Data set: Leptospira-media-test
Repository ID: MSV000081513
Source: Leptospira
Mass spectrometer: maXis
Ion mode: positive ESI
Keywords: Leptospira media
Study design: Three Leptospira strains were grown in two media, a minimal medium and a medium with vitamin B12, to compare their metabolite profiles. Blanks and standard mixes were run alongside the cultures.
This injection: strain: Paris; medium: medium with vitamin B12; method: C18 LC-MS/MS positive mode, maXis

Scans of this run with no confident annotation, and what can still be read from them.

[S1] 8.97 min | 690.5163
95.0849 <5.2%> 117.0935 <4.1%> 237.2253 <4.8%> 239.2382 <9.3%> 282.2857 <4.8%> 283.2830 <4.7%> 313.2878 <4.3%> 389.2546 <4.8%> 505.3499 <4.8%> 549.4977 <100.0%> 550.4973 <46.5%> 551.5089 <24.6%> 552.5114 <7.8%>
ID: Mass differences fit C2H8NO4P to 549.4977. Fragments with one fitting formula: 95.0849 C7H11+. Formula: undetermined. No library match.

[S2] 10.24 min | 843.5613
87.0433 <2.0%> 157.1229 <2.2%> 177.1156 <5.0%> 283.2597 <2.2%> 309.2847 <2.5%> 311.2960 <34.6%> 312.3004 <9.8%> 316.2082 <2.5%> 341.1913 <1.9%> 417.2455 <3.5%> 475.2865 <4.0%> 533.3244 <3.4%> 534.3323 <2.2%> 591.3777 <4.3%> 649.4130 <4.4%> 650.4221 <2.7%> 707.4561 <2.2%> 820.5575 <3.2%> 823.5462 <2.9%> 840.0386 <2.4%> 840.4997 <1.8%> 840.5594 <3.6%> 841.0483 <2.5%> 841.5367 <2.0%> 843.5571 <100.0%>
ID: Fragments with one fitting formula: 157.1229 C9H17O2+, 87.0433 C4H7O2+. Formula: undetermined. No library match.

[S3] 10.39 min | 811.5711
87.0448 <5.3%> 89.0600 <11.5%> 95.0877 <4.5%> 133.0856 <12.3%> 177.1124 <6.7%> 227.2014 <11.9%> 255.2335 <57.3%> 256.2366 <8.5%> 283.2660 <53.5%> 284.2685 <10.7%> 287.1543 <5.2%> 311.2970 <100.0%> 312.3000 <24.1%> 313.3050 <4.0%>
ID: Fragments with one fitting formula: 89.0600 C4H9O2+, 87.0448 C4H7O2+. Formula: undetermined. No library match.

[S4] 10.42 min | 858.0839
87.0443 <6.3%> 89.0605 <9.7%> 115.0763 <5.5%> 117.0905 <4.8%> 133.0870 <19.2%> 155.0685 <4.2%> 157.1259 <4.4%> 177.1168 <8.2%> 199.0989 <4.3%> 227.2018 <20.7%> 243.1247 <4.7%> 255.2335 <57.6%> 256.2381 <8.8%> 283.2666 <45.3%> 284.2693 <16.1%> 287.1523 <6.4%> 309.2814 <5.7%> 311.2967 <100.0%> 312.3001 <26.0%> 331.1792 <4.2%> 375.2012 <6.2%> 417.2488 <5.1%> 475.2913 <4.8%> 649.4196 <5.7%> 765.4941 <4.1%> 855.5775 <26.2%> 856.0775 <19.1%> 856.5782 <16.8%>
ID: Fragments with one fitting formula: 89.0605 C4H9O2+, 87.0443 C4H7O2+. Formula: undetermined. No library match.

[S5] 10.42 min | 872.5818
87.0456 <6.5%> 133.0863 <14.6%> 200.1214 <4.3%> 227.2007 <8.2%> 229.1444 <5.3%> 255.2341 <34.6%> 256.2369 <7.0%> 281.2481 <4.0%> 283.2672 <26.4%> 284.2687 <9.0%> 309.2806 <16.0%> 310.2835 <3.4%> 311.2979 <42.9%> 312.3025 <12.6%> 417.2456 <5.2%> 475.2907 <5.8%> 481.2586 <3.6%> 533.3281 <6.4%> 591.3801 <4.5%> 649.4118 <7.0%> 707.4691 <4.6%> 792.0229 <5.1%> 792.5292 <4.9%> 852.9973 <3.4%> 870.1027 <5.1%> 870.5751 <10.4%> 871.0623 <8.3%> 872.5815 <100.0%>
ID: Formula: undetermined. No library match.

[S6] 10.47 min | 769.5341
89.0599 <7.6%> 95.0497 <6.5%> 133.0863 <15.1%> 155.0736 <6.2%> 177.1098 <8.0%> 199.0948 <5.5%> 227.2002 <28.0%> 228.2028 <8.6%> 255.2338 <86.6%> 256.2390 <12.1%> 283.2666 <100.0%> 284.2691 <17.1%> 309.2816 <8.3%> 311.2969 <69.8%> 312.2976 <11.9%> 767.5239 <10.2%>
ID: Fragments with one fitting formula: 95.0497 C6H7O+, 89.0599 C4H9O2+. Formula: undetermined. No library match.

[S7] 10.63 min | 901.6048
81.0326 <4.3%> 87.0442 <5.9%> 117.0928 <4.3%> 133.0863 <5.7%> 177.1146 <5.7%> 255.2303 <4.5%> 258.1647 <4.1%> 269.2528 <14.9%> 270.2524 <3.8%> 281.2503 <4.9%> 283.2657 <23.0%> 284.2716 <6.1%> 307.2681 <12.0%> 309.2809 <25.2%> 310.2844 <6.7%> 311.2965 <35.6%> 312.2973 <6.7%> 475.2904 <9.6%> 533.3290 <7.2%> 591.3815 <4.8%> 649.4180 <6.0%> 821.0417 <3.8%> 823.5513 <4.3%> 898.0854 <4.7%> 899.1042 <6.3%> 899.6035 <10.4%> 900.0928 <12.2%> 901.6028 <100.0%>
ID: Fragments with one fitting formula: 87.0442 C4H7O2+. Formula: undetermined. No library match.

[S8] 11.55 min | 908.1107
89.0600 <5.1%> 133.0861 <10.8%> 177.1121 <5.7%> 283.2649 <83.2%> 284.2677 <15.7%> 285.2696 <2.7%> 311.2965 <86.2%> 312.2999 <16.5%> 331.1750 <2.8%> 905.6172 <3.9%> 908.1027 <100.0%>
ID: Fragments with one fitting formula: 89.0600 C4H9O2+. Formula: undetermined. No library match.

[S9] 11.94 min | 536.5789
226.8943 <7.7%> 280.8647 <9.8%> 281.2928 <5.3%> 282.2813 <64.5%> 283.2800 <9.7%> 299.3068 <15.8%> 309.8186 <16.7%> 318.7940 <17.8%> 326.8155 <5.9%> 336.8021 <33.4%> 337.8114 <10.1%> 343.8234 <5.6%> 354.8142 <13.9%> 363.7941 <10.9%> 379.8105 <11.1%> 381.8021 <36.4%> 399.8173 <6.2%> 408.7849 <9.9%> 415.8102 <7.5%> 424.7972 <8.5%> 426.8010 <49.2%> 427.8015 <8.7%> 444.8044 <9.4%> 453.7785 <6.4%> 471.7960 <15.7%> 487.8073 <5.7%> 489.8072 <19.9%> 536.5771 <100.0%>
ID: Likely inorganic or metal-containing ion. Estimated probability 0.80.
